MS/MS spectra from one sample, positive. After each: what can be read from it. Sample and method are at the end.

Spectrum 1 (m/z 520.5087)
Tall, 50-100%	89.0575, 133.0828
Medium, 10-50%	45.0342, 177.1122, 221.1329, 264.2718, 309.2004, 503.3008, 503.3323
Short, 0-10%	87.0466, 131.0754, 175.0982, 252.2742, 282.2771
The ion is C34H66NO2+. This scan alone may not settle the call. Some main peaks are unassigned, so the spectrum may be mixed. The spectrum may be mixed. Retention time: 1.4 min.

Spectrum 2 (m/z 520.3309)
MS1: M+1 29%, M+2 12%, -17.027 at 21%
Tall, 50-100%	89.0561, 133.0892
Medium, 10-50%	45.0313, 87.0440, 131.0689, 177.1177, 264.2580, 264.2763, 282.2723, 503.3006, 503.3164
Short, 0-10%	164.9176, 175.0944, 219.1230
Tentative composition C22H50NO12+. Another ion of the same compound would help confirm this. Some main peaks are unassigned, so the spectrum may be mixed. Retention time: 1.4 min.

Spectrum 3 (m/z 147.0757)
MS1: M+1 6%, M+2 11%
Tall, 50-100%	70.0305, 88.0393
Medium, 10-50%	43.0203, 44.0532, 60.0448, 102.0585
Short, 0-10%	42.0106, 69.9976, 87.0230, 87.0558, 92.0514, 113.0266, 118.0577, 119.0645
The ion is C5H11N2O3+. This scan alone may not settle the call. Some main peaks are unassigned, so the spectrum may be mixed. Retention time: 1.4 min.

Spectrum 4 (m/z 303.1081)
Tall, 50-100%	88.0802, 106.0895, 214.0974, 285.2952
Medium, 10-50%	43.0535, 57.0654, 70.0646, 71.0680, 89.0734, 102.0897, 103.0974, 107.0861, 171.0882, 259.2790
Low-mass fragments fit 107.0861 C8H11+, 103.0974 C3H11N4+, 70.0646 C4H8N+, 43.0535 C3H7+. Commonly read as 70.0646 (proline immonium), though other structures fit. The spectrum may be mixed. Retention time: 1.4 min.

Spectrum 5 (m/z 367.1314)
Tall, 50-100%	160.0420 [C6H10NO2S+], 217.0602 [C11H9N2O3+]
Medium, 10-50%	90.0562 [C3H8NO2+], 91.0550 [C7H7+], 114.0327, 114.0432, 200.0398, 202.0282, 202.0362, 220.0454
Short, 0-10%	70.0681, 98.0596 [C5H8NO+], 172.0453, 176.0682
[M+H]+ of C17H22N2O5S; a weak lead is COC(=O)C(NC(=O)Cc1ccccc1)C1NC(C(=O)O)C(C)(C)S1 or something close to it. Estimated probability 0.50. Retention time: 1.4 min.
Candidates for C17H22N2O5S [M+H]+, with the chance of each: COC(=O)C(NC(=O)Cc1ccccc1)C1NC(C(=O)O)C(C)(C)S1: 0.28; other: 0.72

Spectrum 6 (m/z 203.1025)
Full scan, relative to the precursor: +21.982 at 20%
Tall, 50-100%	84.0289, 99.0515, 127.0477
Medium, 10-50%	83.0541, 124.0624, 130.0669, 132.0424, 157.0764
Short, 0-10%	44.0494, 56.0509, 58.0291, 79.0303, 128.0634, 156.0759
Tentative composition C8H15N2O4+. The call may need more than this one scan. Retention time: 1.4 min.

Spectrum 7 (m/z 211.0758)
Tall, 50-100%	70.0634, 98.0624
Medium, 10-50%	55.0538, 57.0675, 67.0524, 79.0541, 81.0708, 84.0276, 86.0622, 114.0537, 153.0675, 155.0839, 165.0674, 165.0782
Low-mass fragments fit 81.0708 C6H9+, 55.0538 C4H7+. The spectrum may be mixed. Retention time: 1.4 min.

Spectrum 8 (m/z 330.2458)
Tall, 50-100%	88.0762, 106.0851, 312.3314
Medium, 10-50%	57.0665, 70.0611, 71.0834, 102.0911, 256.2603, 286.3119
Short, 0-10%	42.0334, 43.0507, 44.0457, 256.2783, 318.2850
Low-mass fragments fit 106.0851 C4H12NO2+, 88.0762 C4H10NO+. The spectrum may be mixed. Retention time: 1.5 min.

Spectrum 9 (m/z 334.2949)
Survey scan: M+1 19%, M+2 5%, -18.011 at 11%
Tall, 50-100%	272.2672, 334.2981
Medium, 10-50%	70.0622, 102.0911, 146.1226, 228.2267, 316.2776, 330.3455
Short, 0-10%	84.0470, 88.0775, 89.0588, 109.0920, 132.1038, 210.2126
The ion is C18H40NO4+. This scan alone may not settle the call. Some main peaks are unassigned, so the spectrum may be mixed. Retention time: 1.5 min.

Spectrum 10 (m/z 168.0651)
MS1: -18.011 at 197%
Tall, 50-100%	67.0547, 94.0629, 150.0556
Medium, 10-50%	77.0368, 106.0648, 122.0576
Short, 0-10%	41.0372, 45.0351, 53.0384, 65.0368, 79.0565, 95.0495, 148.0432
C8H10NO3+; most likely C8H9NO3 as [M+H]+. No structure assigned. Retention time: 1.5 min.

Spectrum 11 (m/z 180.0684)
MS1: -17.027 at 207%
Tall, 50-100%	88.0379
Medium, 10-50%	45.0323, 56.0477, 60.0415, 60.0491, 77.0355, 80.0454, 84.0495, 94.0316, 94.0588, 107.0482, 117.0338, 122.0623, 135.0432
Low-mass fragments fit 88.0379 C3H6NO2+, 45.0323 C2H5O+. Retention time: 1.5 min.

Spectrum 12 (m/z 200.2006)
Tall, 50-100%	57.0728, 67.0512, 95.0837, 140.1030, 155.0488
The ion is C12H26NO+. Some main peaks are unassigned, so the spectrum may be mixed. Retention time: 1.5 min.

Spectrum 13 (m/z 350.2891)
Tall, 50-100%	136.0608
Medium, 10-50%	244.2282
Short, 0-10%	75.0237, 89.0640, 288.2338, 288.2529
No confident match or formula. The spectrum may be mixed. Retention time: 1.5 min.

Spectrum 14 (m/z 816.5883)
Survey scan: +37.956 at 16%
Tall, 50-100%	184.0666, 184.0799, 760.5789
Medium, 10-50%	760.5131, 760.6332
Tentative composition C48H83NO7P+. This scan alone may not settle the call. Retention time: 1.5 min.

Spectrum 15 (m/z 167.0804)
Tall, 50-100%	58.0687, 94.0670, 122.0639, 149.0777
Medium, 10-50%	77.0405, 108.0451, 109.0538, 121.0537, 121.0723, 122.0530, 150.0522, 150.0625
Tentative composition C8H11N2O2+. This scan alone may not settle the call. Some main peaks are unassigned, so the spectrum may be mixed. Retention time: 1.5 min.

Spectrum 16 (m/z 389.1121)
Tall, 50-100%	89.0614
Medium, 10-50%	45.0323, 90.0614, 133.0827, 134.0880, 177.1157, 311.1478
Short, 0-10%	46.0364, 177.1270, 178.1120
Tentative composition C17H22N2NaO5S+. Another ion of the same compound would help confirm this. Some main peaks are unassigned, so the spectrum may be mixed. The spectrum may be mixed. Retention time: 1.5 min.

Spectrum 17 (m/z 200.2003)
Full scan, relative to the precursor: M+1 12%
Tall, 50-100%	43.0544 [C3H7+], 69.0742
Tentative composition C12H26NO+. Another ion of the same compound would help confirm this. Estimated probability 0.90. Retention time: 1.5 min.

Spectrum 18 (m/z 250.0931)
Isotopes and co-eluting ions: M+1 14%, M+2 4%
Tall, 50-100%	136.0609 [C5H6N5+]
Short, 0-10%	119.0353, 178.0746
The ion is C10H12N5O3+. Estimated probability 1.00. Retention time: 1.5 min.
Candidates, with the chance of each: Adenosine, Nc1ncnc2c1ncn2C1OC(CO)C(O)C1O as [M+H-H2O]+: 0.30; Nc1ncnc2c1ncn2C1OC(CO)=CC1O as [M+H]+: 0.07; 5-(6-aminopurin-9-yl)-3-hydroxyoxolane-2-carbaldehyde, Nc1ncnc2c1ncn2C1CC(O)C(C=O)O1 as [M+H]+: 0.05; other: 0.58

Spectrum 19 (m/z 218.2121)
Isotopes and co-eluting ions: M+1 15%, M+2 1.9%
Tall, 50-100%	70.0646 [C4H8N+], 88.0735, 218.2107 [precursor]
Medium, 10-50%	41.0390 [C3H5+], 43.0544 [C3H7+], 44.0485 [C2H6N+], 57.0686 [C4H9+], 71.0846 [C5H11+], 102.0883, 106.0865 [C4H12NO2+], 145.0765, 200.1988 [C12H26NO+ (loss of H2O)]
Short, 0-10%	147.0516, 174.1807
The ion is C12H28NO2+. Likely class: Organonitrogen compounds. Estimated probability 1.00. Retention time: 1.5 min.

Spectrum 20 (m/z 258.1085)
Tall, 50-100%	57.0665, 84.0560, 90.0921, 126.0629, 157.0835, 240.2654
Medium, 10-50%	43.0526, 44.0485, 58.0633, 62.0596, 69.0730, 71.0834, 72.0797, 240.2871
Low-mass fragments fit 90.0921 C4H12NO+, 72.0797 C4H10N+, 62.0596 C2H8NO+, 44.0485 C2H6N+, 43.0526 C3H7+. Retention time: 1.5 min.

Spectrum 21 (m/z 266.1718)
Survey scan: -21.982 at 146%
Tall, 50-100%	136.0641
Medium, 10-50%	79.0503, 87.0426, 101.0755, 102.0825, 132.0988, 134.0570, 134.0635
Tentative composition C13H25NNaO3+. Another ion of the same compound would help confirm this. Some main peaks are unassigned, so the spectrum may be mixed. Retention time: 1.5 min.

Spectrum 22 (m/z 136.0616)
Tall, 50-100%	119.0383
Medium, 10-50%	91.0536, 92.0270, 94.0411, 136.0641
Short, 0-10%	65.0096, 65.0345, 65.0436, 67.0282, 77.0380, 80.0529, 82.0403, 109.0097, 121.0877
The ion is C5H6N5+. This scan alone may not settle the call. Retention time: 1.6 min.

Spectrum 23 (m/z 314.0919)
Tall, 50-100%	136.0591
Medium, 10-50%	97.0256, 97.0339
Short, 0-10%	57.0739, 61.0090 [C2H5S+], 71.0880, 75.0285, 119.0306, 145.0391 [C8H5N2O+], 162.0838, 164.0577, 164.0685, 178.0594 [C8H8N3O2+], 233.0687
Tentatively 5'-Deoxy-5'-(methylsulfinyl)adenosine, C[S+]([O-])CC1OC(n2cnc3c(N)ncnc32)C(O)C1O (C11H15N5O4S, [M+H]+). Likely class: 5'-deoxyribonucleosides. Estimated probability 0.66. The spectrum may be mixed. Retention time: 1.6 min.
Candidates for C11H15N5O4S [M+H]+, with the chance of each: 5'-Deoxy-5'-(methylsulfinyl)adenosine, C[S+]([O-])CC1OC(n2cnc3c(N)ncnc32)C(O)C1O: 0.66; other: 0.34

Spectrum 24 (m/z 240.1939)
Tall, 50-100%	139.0885
Medium, 10-50%	45.0322 [C2H5O+], 84.0405 [C2H7NNaO+]
The ion is C12H27NNaO2+. Likely class: Organonitrogen compounds. Another ion of the same compound would help confirm this. Estimated probability 0.98. The spectrum may be mixed. Retention time: 1.6 min.

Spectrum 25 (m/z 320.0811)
Tall, 50-100%	136.0625 [C5H6N5+ protonated adenine]
Medium, 10-50%	158.0430 [C5H5N5Na+], 272.2787
Short, 0-10%	61.0068, 69.0695 [C5H9+], 88.0761 [C4H10NO+], 89.0561, 123.0767, 162.0517 [C7H9NNaO2+], 228.2202, 228.2350, 257.2780, 258.2526, 258.2751
[M+Na]+ of C11H15N5O3S, probably 5'-methylthioadenosine, CSCC1OC(n2cnc3c(N)ncnc32)C(O)C1O. Likely class: 5'-deoxyribonucleosides. Another ion of the same compound would help confirm this. Estimated probability 0.85. Retention time: 1.6 min.

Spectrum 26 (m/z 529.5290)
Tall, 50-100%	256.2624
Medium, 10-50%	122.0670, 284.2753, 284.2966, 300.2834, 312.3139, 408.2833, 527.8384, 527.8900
Ranked ion formulas (unconfirmed): C32H69N2O3+ (53% of fragment height). Retention time: 1.6 min.

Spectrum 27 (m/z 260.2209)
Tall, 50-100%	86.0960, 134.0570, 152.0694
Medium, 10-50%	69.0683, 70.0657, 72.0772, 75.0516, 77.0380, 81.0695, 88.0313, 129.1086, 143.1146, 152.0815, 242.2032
Tentative composition C14H30NO3+. This scan alone may not settle the call. Some main peaks are unassigned, so the spectrum may be mixed. The spectrum may be mixed. Retention time: 1.6 min.

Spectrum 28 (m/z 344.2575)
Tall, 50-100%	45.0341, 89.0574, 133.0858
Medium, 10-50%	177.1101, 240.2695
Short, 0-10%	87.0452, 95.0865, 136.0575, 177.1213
Low-mass fragments fit 95.0865 C7H11+, 87.0452 C4H7O2+, 45.0341 C2H5O+. Retention time: 1.6 min.

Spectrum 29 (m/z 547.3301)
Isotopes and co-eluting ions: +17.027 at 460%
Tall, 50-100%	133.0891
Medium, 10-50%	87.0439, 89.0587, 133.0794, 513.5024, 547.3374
The ion is C24H51O13+. Some main peaks are unassigned, so the spectrum may be mixed. Retention time: 1.6 min.

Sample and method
Source: Homo sapiens
Mass spectrometer: ABI Sciex 6600 TripleTOF
Study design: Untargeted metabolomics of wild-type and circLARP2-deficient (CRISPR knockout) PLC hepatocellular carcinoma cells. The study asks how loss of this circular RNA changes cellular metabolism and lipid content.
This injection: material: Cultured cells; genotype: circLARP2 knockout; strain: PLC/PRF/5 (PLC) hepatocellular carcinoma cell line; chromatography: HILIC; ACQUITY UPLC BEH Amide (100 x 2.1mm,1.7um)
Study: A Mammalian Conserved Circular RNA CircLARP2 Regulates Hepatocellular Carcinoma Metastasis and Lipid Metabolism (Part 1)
